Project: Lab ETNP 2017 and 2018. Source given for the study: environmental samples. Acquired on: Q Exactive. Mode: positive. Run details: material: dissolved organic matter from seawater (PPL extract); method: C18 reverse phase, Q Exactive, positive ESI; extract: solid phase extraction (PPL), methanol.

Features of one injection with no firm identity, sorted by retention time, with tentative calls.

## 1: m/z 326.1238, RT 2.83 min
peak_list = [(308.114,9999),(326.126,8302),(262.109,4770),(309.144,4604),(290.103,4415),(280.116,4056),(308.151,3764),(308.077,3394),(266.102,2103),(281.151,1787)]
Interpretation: C15H20NO7+; most likely C15H19NO7 as [M+H]+. No structure assigned.

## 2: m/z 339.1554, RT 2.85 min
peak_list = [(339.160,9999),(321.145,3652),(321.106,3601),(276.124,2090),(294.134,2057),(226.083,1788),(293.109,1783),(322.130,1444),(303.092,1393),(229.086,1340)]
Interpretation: Losses from the precursor: H2O to 321.145, CH3NO to 294.134.

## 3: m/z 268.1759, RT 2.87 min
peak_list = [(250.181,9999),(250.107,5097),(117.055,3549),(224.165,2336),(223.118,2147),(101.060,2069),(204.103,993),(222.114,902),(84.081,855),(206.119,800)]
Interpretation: Composition C11H26NO6+; not identified further. This scan alone may not settle the call.

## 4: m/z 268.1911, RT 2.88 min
peak_list = [(268.191,9999,"C15H26NO3+ (precursor)"),(250.181,1750,"C15H24NO2+ (loss of H2O)"),(250.106,823),(117.055,723,"C5H9O3+"),(223.119,595),(101.060,551,"C5H9O2+"),(224.165,418,"C13H22NO2+ (loss of C2H4O)"),(222.113,200),(251.140,195),(232.097,179)]
Interpretation: Ion formula probably C15H26NO3+. Estimated probability 0.56.

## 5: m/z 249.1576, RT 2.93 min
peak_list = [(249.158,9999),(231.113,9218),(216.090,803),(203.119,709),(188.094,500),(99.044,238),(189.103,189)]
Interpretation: Composition C12H22N2NaO2+; not identified further. Another ion of the same compound would help confirm this.

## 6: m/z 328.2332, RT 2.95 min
peak_list = [(89.060,9999,"C4H9O2+"),(283.176,7983,"C12H27O7+ (loss of C2H7N)"),(133.086,6811,"C6H13O3+"),(177.112,2279,"C8H17O4+"),(195.123,528,"C8H19O5+"),(239.150,459,"C10H23O6+ (loss of C4H11NO)"),(328.235,229,"C14H34NO7+ (precursor)")]
Interpretation: Tentatively CCOCCOCCOCCOCCOCCOCCO (C14H30O7, [M+NH4]+). Class: Organooxygen compounds. Estimated probability 0.63.
Structure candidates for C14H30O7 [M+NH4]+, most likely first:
CCOCCOCCOCCOCCOCCOCCO, p=0.63
other, p=0.37

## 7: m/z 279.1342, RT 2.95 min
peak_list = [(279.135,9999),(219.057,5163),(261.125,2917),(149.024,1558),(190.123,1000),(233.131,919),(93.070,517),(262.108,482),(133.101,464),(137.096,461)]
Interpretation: Ion formula probably C14H19N2O4+. This scan alone may not settle the call.

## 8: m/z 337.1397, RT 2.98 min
peak_list = [(337.139,9999,"C16H21N2O6+ (precursor)"),(319.128,3791),(291.132,1792),(173.096,1100,"C12H13O+"),(273.117,1083),(301.115,1023),(319.165,1016),(320.115,1010),(124.076,972,"C7H10NO+"),(245.119,875)]
Interpretation: Ion formula probably C16H21N2O6+. Estimated probability 0.90.

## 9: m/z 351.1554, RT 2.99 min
peak_list = [(351.156,9999,"C17H23N2O6+ (precursor)"),(319.129,4108,"C16H19N2O5+ (loss of CH4O)"),(333.145,2285,"C17H21N2O5+ (loss of H2O)"),(333.104,1402),(301.119,1035,"C16H17N2O4+ (loss of CH6O2)"),(130.159,992),(305.106,909),(287.096,742),(315.127,663),(171.117,618,"C13H15+")]
Interpretation: Ion formula probably C17H23N2O6+. Estimated probability 0.85.

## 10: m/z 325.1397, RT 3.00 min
peak_list = [(325.141,9999,"C15H21N2O6+ (precursor)"),(307.130,6912),(279.137,3379),(280.118,3095,"C14H18NO5+ (loss of CH3NO)"),(308.116,2787),(261.121,2172),(124.076,2168,"C7H10NO+"),(262.108,1979,"C14H16NO4+ (loss of CH5NO2)"),(289.114,1811),(173.098,1673)]
Interpretation: Composition C15H21N2O6+; not identified further. Estimated probability 0.99.

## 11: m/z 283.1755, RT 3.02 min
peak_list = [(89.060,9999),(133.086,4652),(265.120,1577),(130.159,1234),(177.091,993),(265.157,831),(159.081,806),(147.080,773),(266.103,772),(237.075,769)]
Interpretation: Fragments with one fitting formula: 133.086 C6H13O3+, 130.159 C8H20N+, 89.060 C4H9O2+. Often a marker: 133.086 (polyethylene glycol unit), 89.060 (polyethylene glycol unit); isomers are possible.

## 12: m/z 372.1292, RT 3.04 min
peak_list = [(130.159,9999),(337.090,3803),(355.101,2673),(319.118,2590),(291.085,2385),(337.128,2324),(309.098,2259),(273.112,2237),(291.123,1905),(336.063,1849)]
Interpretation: Composition C16H22NO9+; not identified further.

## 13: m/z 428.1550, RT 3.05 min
peak_list = [(130.159,9999),(393.122,1236),(375.109,1003,"C19H19O8+ (loss of 2 H2O + NH3)"),(411.132,922),(329.103,750,"C18H17O6+ (loss of CH9NO4)"),(347.114,718,"C18H19O7+ (loss of CH7NO3)"),(301.108,608,"C17H17O5+"),(283.097,496,"C17H15O4+"),(365.126,473),(131.163,472)]
Interpretation: Ion formula probably C19H26NO10+. Estimated probability 0.82.

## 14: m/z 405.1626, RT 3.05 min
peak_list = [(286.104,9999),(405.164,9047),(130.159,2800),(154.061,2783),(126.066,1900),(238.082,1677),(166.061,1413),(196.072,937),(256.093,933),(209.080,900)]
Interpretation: Fragments with one fitting formula: 154.061 C6H8N3O2+, 130.159 C8H20N+, 126.066 C5H8N3O+.

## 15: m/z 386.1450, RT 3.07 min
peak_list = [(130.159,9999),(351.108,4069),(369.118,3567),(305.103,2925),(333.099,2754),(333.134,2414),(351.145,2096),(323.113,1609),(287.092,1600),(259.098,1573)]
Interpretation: C17H24NO9+; most likely C17H20O9 as [M+NH4]+. No structure assigned.
